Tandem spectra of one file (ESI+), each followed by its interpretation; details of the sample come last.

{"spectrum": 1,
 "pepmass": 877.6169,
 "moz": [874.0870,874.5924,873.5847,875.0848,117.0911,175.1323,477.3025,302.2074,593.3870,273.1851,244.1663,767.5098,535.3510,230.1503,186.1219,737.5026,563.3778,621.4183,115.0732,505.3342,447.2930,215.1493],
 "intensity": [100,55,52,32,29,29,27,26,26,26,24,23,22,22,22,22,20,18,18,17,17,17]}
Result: Fragments with one fitting formula: 117.0911 C6H13O2+. No formula scored well. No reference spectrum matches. RT = 8.5 min

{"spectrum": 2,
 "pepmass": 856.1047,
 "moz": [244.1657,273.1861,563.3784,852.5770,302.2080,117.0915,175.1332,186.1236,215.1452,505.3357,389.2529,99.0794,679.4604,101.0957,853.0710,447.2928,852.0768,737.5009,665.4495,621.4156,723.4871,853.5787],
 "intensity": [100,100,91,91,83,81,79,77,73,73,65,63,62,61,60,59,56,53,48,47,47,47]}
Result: Fragments with one fitting formula: 117.0915 C6H13O2+. No formula scored well. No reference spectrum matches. RT = 8.6 min

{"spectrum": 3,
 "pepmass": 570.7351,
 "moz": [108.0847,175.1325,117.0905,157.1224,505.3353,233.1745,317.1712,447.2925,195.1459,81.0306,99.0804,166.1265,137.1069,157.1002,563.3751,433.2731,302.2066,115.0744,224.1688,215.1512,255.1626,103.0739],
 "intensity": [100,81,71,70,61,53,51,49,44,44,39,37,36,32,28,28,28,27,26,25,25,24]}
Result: Fragments with one fitting formula: 157.1224 C9H17O2+, 157.1002 C12H13+, 137.1069 C8H13N2+, 99.0804 C6H11O+. No formula scored well. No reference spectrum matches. RT = 8.6 min

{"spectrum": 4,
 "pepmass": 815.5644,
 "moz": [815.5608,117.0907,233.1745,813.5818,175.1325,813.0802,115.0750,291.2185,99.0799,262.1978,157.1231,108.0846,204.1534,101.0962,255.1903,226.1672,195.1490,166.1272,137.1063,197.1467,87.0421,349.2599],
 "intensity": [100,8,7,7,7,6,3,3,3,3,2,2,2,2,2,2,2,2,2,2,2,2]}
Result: Fragments with one fitting formula: 117.0907 C6H13O2+, 115.0750 C6H11O2+, 101.0962 C6H13O+. No formula scored well. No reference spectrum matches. RT = 8.4 min

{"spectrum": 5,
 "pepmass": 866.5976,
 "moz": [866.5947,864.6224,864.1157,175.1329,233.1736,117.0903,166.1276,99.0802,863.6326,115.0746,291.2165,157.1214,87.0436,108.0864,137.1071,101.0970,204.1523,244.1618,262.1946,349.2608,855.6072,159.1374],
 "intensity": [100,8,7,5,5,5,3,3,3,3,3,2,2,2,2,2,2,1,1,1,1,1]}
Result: Fragments with one fitting formula: 137.1071 C8H13N2+, 99.0802 C6H11O+, 87.0436 C4H7O2+. No formula scored well. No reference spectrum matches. RT = 8.5 min

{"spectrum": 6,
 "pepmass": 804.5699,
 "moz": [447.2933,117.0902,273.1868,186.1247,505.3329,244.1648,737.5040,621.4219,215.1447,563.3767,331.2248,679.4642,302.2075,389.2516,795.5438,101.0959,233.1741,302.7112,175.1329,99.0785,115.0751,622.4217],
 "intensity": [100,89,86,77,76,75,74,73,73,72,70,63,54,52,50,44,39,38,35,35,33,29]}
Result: Fragments with one fitting formula: 115.0751 C6H11O2+, 101.0959 C6H13O+. No formula scored well. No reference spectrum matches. RT = 8.4 min

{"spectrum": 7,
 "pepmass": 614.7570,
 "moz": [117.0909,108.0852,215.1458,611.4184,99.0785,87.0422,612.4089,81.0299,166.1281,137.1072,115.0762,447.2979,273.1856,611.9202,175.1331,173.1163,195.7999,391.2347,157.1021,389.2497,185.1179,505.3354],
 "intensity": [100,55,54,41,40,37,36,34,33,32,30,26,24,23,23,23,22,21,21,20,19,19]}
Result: Fragments with one fitting formula: 137.1072 C8H13N2+, 117.0909 C6H13O2+. No formula scored well. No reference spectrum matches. RT = 8.5 min

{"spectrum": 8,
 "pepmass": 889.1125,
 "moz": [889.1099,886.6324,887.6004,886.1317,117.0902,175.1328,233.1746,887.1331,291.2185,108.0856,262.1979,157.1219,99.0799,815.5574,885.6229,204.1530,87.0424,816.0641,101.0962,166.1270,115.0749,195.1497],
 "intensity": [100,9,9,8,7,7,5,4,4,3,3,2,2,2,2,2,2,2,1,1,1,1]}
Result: Fragments with one fitting formula: 157.1219 C9H17O2+, 101.0962 C6H13O+. No formula scored well. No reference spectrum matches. RT = 8.5 min

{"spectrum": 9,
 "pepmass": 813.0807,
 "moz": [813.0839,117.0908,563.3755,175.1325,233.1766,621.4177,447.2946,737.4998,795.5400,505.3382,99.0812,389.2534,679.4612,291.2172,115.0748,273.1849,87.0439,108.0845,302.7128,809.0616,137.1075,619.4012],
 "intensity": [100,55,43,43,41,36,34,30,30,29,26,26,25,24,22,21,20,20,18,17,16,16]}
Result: Fragments with one fitting formula: 137.1075 C8H13N2+, 117.0908 C6H13O2+, 87.0439 C4H7O2+. No formula scored well. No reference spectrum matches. RT = 8.5 min

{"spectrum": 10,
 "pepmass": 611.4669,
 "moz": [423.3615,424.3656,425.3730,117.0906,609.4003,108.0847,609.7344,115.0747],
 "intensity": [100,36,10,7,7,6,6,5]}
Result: Ion formula probably C39H63O5+. A better scan would help confirm this. Confidence 0.82. RT = 8.6 min.
Annotated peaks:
- 115.0747: C6H11O2+
- 117.0906: C6H13O2+
- 423.3615: C30H47O+

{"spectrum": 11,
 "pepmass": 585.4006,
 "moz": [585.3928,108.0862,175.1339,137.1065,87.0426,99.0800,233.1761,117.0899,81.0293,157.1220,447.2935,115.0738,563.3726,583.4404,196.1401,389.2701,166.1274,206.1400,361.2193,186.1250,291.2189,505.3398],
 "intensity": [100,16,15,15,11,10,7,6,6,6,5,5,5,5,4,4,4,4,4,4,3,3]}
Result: Fragments with one fitting formula: 157.1220 C9H17O2+, 137.1065 C8H13N2+. No formula scored well. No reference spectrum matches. RT = 8.6 min

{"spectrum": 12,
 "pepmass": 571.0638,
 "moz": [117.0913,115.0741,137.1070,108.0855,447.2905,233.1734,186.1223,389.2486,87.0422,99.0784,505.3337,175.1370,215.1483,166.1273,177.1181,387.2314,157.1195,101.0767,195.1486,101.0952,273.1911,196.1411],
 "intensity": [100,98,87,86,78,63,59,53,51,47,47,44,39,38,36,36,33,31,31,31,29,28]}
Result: Fragments with one fitting formula: 137.1070 C8H13N2+, 117.0913 C6H13O2+. No formula scored well. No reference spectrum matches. RT = 8.6 min

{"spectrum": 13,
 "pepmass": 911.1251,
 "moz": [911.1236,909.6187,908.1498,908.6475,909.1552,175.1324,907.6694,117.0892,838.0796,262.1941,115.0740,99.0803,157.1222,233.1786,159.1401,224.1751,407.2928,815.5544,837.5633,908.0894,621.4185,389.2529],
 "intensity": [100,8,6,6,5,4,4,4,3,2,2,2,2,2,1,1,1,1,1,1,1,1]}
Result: Fragments with one fitting formula: 157.1222 C9H17O2+, 99.0803 C6H11O+. No formula scored well. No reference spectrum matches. RT = 8.5 min

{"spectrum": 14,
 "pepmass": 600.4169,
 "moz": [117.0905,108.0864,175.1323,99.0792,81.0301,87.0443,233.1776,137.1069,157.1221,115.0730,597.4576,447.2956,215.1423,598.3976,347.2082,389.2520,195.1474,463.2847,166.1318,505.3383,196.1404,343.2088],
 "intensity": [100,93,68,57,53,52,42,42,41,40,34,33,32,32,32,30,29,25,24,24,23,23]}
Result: Fragments with one fitting formula: 157.1221 C9H17O2+, 137.1069 C8H13N2+, 87.0443 C4H7O2+. No formula scored well. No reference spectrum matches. RT = 8.5 min

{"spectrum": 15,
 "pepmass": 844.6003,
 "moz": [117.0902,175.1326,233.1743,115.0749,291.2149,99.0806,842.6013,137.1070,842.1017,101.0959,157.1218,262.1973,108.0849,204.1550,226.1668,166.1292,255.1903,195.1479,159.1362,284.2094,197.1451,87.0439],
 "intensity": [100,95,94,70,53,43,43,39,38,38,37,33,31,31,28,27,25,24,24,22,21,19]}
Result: Fragments with one fitting formula: 137.1070 C8H13N2+, 101.0959 C6H13O+, 99.0806 C6H11O+, 87.0439 C4H7O2+. No formula scored well. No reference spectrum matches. RT = 8.6 min

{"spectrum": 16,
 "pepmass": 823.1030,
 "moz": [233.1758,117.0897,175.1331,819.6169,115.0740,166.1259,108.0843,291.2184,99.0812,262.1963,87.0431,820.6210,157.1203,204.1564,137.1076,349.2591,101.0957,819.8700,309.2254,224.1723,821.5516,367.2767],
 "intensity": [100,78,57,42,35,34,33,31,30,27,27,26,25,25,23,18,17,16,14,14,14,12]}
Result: Fragments with one fitting formula: 137.1076 C8H13N2+. No formula scored well. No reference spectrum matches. RT = 8.6 min

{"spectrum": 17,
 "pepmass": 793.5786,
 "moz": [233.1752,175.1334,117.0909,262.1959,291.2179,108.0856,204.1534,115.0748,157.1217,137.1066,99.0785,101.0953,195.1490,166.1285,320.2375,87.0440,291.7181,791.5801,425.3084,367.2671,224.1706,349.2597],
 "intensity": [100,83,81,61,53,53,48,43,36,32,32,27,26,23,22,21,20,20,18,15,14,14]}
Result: Fragments with one fitting formula: 137.1066 C8H13N2+, 117.0909 C6H13O2+, 87.0440 C4H7O2+. No formula scored well. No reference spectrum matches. RT = 8.5 min

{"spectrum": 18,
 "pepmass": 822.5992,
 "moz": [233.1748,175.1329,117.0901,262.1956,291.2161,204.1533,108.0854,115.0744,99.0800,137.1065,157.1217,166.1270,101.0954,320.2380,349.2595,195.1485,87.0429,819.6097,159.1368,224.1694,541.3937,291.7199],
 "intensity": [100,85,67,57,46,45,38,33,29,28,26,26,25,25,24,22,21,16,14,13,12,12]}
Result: Ion formula probably C47H85NO8P+. RT = 8.6 min.
Annotated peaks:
- 99.0800: C6H11O+
- 101.0954: C6H13O+
- 115.0744: C6H11O2+
- 117.0901: C6H13O2+
- 157.1217: C9H17O2+
- 159.1368: C9H19O2+
- 175.1329: C9H19O3+
- 233.1748: C12H25O4+
- 291.2161: C15H31O5+
- 320.2380: C23H30N+

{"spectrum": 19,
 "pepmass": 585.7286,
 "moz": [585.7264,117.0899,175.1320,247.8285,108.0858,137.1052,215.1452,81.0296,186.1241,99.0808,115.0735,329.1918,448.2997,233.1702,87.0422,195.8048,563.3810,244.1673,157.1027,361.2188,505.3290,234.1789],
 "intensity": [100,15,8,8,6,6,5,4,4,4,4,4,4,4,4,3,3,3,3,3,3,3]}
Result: Fragments with one fitting formula: 99.0808 C6H11O+. No formula scored well. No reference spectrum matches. RT = 8.6 min

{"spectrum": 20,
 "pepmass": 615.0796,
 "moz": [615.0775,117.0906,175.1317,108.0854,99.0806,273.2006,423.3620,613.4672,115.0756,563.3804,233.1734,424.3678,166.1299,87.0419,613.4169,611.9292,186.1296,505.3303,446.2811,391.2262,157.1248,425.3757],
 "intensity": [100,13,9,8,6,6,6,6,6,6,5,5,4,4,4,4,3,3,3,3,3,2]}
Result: Fragments with one fitting formula: 117.0906 C6H13O2+, 115.0756 C6H11O2+, 99.0806 C6H11O+. No formula scored well. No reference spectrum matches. RT = 8.5 min

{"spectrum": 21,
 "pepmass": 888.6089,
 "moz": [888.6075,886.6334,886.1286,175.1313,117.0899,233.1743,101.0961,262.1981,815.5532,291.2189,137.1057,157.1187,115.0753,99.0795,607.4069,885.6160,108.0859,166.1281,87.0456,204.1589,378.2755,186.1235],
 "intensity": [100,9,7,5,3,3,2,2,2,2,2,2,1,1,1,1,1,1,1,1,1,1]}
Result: Fragments with one fitting formula: 115.0753 C6H11O2+, 101.0961 C6H13O+. No formula scored well. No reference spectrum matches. RT = 8.5 min

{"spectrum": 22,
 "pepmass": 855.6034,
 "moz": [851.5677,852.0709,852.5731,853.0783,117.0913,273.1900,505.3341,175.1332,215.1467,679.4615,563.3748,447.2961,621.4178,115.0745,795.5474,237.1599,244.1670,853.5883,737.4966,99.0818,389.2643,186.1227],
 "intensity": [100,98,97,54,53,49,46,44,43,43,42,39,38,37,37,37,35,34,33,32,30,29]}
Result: Fragments with one fitting formula: 117.0913 C6H13O2+. No formula scored well. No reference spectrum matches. RT = 8.5 min
